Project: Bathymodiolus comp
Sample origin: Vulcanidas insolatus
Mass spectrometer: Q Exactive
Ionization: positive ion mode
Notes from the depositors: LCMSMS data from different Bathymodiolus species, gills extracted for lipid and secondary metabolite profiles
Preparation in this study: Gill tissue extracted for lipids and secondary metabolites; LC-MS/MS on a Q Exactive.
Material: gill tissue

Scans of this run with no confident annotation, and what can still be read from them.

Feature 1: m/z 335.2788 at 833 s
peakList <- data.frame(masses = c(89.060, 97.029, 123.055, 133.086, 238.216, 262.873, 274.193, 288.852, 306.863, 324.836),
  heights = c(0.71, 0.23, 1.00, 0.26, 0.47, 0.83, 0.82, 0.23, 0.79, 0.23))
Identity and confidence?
Tentative composition C18H39O5+. Some main peaks are unassigned, so the spectrum may be mixed.

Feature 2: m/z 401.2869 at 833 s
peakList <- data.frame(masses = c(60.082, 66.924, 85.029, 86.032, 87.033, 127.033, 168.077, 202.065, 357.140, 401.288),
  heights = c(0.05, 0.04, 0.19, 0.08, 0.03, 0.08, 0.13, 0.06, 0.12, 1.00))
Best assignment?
Low-mass fragments fit 168.077 C7H10N3O2+, 85.029 C4H5O2+. Commonly read as 85.029 (the acylcarnitine marker), though other structures fit.

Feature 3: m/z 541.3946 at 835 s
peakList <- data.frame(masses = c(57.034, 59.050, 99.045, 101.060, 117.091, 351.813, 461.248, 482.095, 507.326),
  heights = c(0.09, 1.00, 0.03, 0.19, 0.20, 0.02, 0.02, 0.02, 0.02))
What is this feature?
[M+H]+ of C27H56O10, probably PPG (9), CC(O)COC(C)COC(C)COC(C)COC(C)COC(C)COC(C)COC(C)COC(C)CO. Likely class: Organooxygen compounds.
Peak assignments: 57.034 = C3H5O+; 59.050 = C3H7O+; 101.060 = C5H9O2+; 117.091 = C6H13O2+
Possible structures for C27H56O10 [M+H]+ (probability): PPG (9), CC(O)COC(C)COC(C)COC(C)COC(C)COC(C)COC(C)COC(C)COC(C)CO: 0.71; none of these: 0.29

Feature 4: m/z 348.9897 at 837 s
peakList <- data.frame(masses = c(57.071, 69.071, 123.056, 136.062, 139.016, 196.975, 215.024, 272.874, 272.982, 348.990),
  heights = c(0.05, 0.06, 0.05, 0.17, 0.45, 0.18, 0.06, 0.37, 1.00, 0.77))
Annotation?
The ion is C9H18Cl3NaO4P+.

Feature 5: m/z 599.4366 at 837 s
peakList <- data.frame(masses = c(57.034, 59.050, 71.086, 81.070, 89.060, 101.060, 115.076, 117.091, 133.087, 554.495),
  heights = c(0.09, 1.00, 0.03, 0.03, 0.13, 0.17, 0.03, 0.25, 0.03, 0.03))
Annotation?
[M+H]+ of C30H62O11; a weak lead is CC(O)COC(C)COC(C)COC(C)COC(C)COCC(C)OCC(C)OCC(C)OCC(C)OCC(C)O or something close to it.
Peak assignments: 57.034 = C3H5O+; 59.050 = C3H7O+; 89.060 = C4H9O2+; 101.060 = C5H9O2+; 117.091 = C6H13O2+
Possible structures for C30H62O11 [M+H]+ (probability): PPG (10), CC(O)COC(C)COC(C)COC(C)COC(C)COC(C)COC(C)COC(C)COC(C)COC(C)CO: 0.30; CC(O)COC(C)COC(C)COC(C)COC(C)COCC(C)OCC(C)OCC(C)OCC(C)OCC(C)O: 0.13; none of these: 0.57

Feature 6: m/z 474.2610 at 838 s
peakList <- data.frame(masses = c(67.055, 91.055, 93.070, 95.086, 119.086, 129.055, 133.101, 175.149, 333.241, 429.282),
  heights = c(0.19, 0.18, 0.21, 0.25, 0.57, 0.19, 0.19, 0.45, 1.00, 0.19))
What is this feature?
Tentative composition C23H41NO7P+. Likely class: Glycerophospholipids.
Peak assignments: 67.055 = C5H7+; 91.055 = C7H7+; 93.070 = C7H9+; 95.086 = C7H11+; 119.086 = C9H11+; 129.055 = C6H9O3+; 133.101 = C10H13+; 175.149 = C13H19+

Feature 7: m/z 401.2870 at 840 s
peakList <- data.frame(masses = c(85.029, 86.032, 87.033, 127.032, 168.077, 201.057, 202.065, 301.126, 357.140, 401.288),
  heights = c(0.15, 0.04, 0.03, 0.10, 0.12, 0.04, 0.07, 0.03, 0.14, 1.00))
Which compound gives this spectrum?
Low-mass fragments fit 85.029 C4H5O2+.

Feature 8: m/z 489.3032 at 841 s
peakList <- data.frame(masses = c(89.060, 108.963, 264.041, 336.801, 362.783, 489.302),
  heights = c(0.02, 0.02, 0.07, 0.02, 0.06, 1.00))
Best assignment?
The ion is C23H46NaO9+. Another ion of the same compound would help confirm this.

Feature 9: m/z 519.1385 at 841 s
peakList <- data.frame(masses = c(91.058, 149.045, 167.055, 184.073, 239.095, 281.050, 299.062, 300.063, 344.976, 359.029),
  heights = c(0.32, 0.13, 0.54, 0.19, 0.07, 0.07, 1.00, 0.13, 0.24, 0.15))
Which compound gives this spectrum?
Likely siloxane background ion.

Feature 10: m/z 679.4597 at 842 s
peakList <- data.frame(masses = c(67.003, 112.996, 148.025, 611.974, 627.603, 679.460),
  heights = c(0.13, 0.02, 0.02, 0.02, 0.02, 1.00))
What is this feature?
[M+Na]+ of C33H68O12, probably PPG (11), CC(O)COC(C)COC(C)COC(C)COC(C)COC(C)COC(C)COC(C)COC(C)COC(C)COC(C)CO. Another ion of the same compound would help confirm this.
Peak assignments: 67.003 = H3O4+; 679.460 = C33H68NaO12+ precursor

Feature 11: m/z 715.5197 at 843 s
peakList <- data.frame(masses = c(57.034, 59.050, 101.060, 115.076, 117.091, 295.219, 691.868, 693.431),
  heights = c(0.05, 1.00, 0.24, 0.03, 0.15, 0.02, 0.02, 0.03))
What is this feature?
[M+H]+ of C36H74O13, probably PPG (12), CC(O)COC(C)COC(C)COC(C)COC(C)COC(C)COC(C)COC(C)COC(C)COC(C)COC(C)COC(C)CO.
Peak assignments: 57.034 = C3H5O+; 59.050 = C3H7O+; 101.060 = C5H9O2+; 117.091 = C6H13O2+
Possible structures for C36H74O13 [M+H]+ (probability): PPG (12), CC(O)COC(C)COC(C)COC(C)COC(C)COC(C)COC(C)COC(C)COC(C)COC(C)COC(C)COC(C)CO: 0.90; none of these: 0.10

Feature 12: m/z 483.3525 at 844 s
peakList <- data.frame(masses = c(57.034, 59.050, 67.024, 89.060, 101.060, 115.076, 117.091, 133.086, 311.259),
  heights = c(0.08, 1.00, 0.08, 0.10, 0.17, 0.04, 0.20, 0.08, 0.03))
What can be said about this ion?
[M+H]+ of C24H50O9; best candidate, uncertain: PPG (8), CC(O)COC(C)COC(C)COC(C)COC(C)COC(C)COC(C)COC(C)CO.
Peak assignments: 57.034 = C3H5O+; 59.050 = C3H7O+; 89.060 = C4H9O2+; 101.060 = C5H9O2+; 117.091 = C6H13O2+; 133.086 = C6H13O3+
Possible structures for C24H50O9 [M+H]+ (probability): PPG (8), CC(O)COC(C)COC(C)COC(C)COC(C)COC(C)COC(C)COC(C)CO: 0.57; none of these: 0.43

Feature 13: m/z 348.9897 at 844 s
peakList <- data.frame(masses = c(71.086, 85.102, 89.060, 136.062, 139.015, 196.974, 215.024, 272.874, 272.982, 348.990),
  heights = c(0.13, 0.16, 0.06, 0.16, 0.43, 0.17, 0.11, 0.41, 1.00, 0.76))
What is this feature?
Likely Tris(1-chloro-2-propyl)phosphate, CC(CCl)OP(=O)(OC(C)CCl)OC(C)CCl or a close isomer (C9H18Cl3O4P, [M+Na]+).
Peak assignments: 71.086 = C5H11+; 85.102 = C6H13+; 348.990 = C9H18Cl3NaO4P+ precursor
Possible structures for C9H18Cl3O4P [M+Na]+ (probability): Tris(1-chloro-2-propyl)phosphate, CC(CCl)OP(=O)(OC(C)CCl)OC(C)CCl: 0.47; Tris(3-chloropropyl) phosphate, O=P(OCCCCl)(OCCCCl)OCCCCl: 0.09; Tris(2-chloropropyl) phosphate, CC(Cl)COP(=O)(OCC(C)Cl)OCC(C)Cl: 0.06; bis(1-chloropropan-2-yl) 2-chloropropyl phosphate, CC(Cl)COP(=O)(OC(C)CCl)OC(C)CCl: 0.05; none of these: 0.33

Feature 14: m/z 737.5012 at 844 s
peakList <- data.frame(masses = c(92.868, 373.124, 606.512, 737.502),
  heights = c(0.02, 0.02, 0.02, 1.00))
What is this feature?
The ion is C36H74NaO13+. Another ion of the same compound would help confirm this.

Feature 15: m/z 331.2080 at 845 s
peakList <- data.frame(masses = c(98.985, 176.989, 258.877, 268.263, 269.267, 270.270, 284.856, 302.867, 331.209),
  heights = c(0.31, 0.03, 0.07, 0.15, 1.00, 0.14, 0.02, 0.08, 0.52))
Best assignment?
Tentative composition C15H32NaO6+. Another ion of the same compound would help confirm this. Some main peaks are unassigned, so the spectrum may be mixed.

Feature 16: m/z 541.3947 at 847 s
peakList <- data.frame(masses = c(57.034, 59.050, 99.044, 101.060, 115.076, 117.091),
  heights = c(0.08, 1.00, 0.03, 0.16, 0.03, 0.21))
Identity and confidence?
[M+H]+ of C27H56O10, probably PPG (9), CC(O)COC(C)COC(C)COC(C)COC(C)COC(C)COC(C)COC(C)COC(C)CO.
Peak assignments: 57.034 = C3H5O+; 59.050 = C3H7O+; 101.060 = C5H9O2+; 117.091 = C6H13O2+
Possible structures for C27H56O10 [M+H]+ (probability): PPG (9), CC(O)COC(C)COC(C)COC(C)COC(C)COC(C)COC(C)COC(C)COC(C)CO: 0.71; none of these: 0.29

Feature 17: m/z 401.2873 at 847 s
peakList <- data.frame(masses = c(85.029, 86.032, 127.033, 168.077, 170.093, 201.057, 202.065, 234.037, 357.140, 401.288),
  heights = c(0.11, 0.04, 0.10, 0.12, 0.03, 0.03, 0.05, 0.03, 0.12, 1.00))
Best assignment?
Low-mass fragments fit 170.093 C7H12N3O2+, 85.029 C4H5O2+.

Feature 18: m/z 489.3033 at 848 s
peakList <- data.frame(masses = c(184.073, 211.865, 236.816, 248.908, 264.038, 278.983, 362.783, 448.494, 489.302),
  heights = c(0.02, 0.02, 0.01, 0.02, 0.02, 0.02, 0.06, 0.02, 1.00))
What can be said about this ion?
The ion is C23H46NaO9+. Another ion of the same compound would help confirm this.

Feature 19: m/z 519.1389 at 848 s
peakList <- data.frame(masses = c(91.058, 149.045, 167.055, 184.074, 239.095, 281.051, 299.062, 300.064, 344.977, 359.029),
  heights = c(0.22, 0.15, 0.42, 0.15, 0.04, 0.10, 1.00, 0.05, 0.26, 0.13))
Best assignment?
Likely siloxane background ion.

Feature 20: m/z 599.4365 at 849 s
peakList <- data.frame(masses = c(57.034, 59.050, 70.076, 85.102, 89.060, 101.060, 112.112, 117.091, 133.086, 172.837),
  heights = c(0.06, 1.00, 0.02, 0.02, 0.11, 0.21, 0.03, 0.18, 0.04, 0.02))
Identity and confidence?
[M+H]+ of C30H62O11; a weak lead is CC(O)COC(C)COC(C)COC(C)COC(C)COCC(C)OCC(C)OCC(C)OCC(C)OCC(C)O or something close to it.
Peak assignments: 57.034 = C3H5O+; 59.050 = C3H7O+; 89.060 = C4H9O2+; 101.060 = C5H9O2+; 117.091 = C6H13O2+; 133.086 = C6H13O3+
Possible structures for C30H62O11 [M+H]+ (probability): PPG (10), CC(O)COC(C)COC(C)COC(C)COC(C)COC(C)COC(C)COC(C)COC(C)COC(C)CO: 0.30; CC(O)COC(C)COC(C)COC(C)COC(C)COCC(C)OCC(C)OCC(C)OCC(C)OCC(C)O: 0.13; none of these: 0.57

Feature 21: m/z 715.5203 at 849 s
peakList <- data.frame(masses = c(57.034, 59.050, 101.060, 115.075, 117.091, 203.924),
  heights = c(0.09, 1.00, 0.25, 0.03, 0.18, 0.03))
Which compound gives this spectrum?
[M+H]+ of C36H74O13, probably PPG (12), CC(O)COC(C)COC(C)COC(C)COC(C)COC(C)COC(C)COC(C)COC(C)COC(C)COC(C)COC(C)CO.
Peak assignments: 57.034 = C3H5O+; 59.050 = C3H7O+; 101.060 = C5H9O2+; 117.091 = C6H13O2+
Possible structures for C36H74O13 [M+H]+ (probability): PPG (12), CC(O)COC(C)COC(C)COC(C)COC(C)COC(C)COC(C)COC(C)COC(C)COC(C)COC(C)COC(C)CO: 0.90; none of these: 0.10

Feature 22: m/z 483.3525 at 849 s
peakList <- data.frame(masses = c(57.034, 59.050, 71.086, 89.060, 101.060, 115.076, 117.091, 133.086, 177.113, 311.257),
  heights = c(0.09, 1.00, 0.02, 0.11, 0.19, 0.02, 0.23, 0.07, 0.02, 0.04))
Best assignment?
[M+H]+ of C24H50O9; best candidate, uncertain: PPG (8), CC(O)COC(C)COC(C)COC(C)COC(C)COC(C)COC(C)COC(C)CO.
Peak assignments: 57.034 = C3H5O+; 59.050 = C3H7O+; 89.060 = C4H9O2+; 101.060 = C5H9O2+; 117.091 = C6H13O2+; 133.086 = C6H13O3+
Possible structures for C24H50O9 [M+H]+ (probability): PPG (8), CC(O)COC(C)COC(C)COC(C)COC(C)COC(C)COC(C)COC(C)CO: 0.57; none of these: 0.43

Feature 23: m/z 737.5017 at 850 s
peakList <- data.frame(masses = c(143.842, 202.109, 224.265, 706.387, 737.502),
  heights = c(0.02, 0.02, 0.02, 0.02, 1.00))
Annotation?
The ion is C36H74NaO13+. Another ion of the same compound would help confirm this.

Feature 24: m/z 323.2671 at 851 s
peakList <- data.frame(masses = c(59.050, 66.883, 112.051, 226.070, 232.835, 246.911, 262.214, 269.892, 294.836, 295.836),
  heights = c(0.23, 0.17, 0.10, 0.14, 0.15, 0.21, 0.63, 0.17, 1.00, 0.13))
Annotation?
Tentative composition C17H36N2NaO2+. Some main peaks are unassigned, so the spectrum may be mixed.

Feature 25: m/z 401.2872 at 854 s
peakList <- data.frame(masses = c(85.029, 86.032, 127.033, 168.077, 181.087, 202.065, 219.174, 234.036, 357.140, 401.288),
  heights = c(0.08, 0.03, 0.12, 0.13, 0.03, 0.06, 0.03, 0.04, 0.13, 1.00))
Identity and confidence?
Low-mass fragments fit 85.029 C4H5O2+.

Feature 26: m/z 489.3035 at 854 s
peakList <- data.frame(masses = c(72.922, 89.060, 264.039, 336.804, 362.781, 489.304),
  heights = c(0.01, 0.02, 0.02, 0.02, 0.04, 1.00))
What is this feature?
The ion is C23H46NaO9+. Another ion of the same compound would help confirm this.

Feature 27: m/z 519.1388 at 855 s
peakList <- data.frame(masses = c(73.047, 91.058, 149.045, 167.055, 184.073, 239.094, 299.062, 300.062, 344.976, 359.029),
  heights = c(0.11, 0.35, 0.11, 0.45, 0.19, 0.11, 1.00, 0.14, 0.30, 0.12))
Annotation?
Likely siloxane background ion.

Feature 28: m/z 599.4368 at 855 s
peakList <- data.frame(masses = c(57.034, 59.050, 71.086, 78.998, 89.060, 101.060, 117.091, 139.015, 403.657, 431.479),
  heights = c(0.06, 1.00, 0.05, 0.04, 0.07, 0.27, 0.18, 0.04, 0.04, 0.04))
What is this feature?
[M+H]+ of C30H62O11; a weak lead is CC(O)COC(C)COC(C)COC(C)COC(C)COCC(C)OCC(C)OCC(C)OCC(C)OCC(C)O or something close to it.
Peak assignments: 57.034 = C3H5O+; 59.050 = C3H7O+; 71.086 = C5H11+; 89.060 = C4H9O2+; 101.060 = C5H9O2+; 117.091 = C6H13O2+
Possible structures for C30H62O11 [M+H]+ (probability): PPG (10), CC(O)COC(C)COC(C)COC(C)COC(C)COC(C)COC(C)COC(C)COC(C)COC(C)CO: 0.30; CC(O)COC(C)COC(C)COC(C)COC(C)COCC(C)OCC(C)OCC(C)OCC(C)OCC(C)O: 0.13; none of these: 0.57

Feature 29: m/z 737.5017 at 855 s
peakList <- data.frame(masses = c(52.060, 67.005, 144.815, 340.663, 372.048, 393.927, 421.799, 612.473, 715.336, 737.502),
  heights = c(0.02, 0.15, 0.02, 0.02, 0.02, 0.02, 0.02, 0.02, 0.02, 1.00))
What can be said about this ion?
The ion is C36H74NaO13+. Another ion of the same compound would help confirm this.

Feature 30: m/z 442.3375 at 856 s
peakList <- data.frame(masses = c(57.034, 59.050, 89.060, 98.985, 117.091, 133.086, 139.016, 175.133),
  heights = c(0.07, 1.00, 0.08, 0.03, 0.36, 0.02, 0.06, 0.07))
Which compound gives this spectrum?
[M+NH4]+ of C21H44O8, probably PPG (7), CC(O)COC(C)COC(C)COC(C)COC(C)COC(C)COC(C)CO. Likely class: Organooxygen compounds.
Peak assignments: 57.034 = C3H5O+; 59.050 = C3H7O+; 89.060 = C4H9O2+ from *COC(C)CO; 117.091 = C6H13O2+; 175.133 = C9H19O3+
Possible structures for C21H44O8 [M+NH4]+ (probability): PPG (7), CC(O)COC(C)COC(C)COC(C)COC(C)COC(C)COC(C)CO: 0.84; CC(O)COCC(C)OCC(C)OCC(C)OCC(C)OCC(C)OCC(C)O: 0.03; none of these: 0.13

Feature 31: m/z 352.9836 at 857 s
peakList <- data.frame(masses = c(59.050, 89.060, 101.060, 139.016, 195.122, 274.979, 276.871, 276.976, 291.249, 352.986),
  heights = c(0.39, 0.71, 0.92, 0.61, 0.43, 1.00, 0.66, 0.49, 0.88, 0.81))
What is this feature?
Low-mass fragments fit 101.060 C5H9O2+, 89.060 C4H9O2+, 59.050 C3H7O+. Commonly read as 89.060 (polyethylene glycol unit), though other structures fit.

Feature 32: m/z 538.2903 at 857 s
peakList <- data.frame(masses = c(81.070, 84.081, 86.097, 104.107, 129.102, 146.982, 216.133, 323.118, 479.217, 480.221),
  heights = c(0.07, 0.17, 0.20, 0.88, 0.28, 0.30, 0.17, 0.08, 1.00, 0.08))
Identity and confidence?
Tentatively the lipid LPC 18:4 (C26H46NO7P, [M+Na]+).
Peak assignments: 81.070 = C6H9+; 84.081 = C5H10N+; 86.097 = C5H12N+; 104.107 = C5H14NO+; 146.982 = C2H5NaO4P+; 479.217 = C23H37NaO7P+

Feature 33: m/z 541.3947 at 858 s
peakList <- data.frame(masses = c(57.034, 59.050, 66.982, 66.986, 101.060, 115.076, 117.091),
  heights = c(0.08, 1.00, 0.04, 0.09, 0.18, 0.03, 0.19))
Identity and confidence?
[M+H]+ of C27H56O10, probably PPG (9), CC(O)COC(C)COC(C)COC(C)COC(C)COC(C)COC(C)COC(C)COC(C)CO.
Peak assignments: 57.034 = C3H5O+; 59.050 = C3H7O+; 101.060 = C5H9O2+; 117.091 = C6H13O2+
Possible structures for C27H56O10 [M+H]+ (probability): PPG (9), CC(O)COC(C)COC(C)COC(C)COC(C)COC(C)COC(C)COC(C)COC(C)CO: 0.71; none of these: 0.29

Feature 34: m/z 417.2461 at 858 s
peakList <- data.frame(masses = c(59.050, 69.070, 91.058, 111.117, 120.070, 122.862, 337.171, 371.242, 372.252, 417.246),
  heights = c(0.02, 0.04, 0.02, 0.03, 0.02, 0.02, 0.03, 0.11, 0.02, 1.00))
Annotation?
Neutral losses: CH2O2 to 371.242. Candidate ion formulas, none certain: C25H37O3S+ 0.69. If C25H37O3S+: main product ions: 371.242 C24H35OS+, 111.117 C8H15+, 91.058 C4H11S+, 69.070 C5H9+, 59.050 C3H7O+.
